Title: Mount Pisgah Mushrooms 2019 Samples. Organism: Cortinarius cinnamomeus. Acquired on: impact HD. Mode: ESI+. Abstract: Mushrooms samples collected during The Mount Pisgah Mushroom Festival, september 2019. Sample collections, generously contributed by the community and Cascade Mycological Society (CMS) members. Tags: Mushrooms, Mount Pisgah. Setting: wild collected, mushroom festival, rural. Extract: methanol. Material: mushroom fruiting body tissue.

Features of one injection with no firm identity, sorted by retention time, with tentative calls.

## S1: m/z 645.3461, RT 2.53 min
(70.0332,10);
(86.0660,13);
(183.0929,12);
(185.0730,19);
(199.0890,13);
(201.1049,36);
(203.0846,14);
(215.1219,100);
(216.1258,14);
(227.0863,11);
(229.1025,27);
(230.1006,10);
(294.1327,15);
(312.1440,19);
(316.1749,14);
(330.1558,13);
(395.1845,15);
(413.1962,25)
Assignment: Unassigned.

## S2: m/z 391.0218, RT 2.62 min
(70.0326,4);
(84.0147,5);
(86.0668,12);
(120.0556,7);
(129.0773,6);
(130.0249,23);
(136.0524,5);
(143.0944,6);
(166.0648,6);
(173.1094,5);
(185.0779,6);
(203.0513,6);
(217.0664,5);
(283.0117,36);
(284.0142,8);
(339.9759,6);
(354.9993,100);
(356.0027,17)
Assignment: Losses from the precursor: 2 H2O to 354.9993. Fragments with one fitting formula: 120.0556 C6H6N3+.

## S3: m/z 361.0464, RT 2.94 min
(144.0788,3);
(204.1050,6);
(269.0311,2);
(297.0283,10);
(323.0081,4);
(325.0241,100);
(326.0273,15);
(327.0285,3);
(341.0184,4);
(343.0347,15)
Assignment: Tentative formulas, best first: C11H13N4O8S+ (80% of fragment height). Losses from the precursor: H2O to 343.0347, 2 H2O to 325.0241.
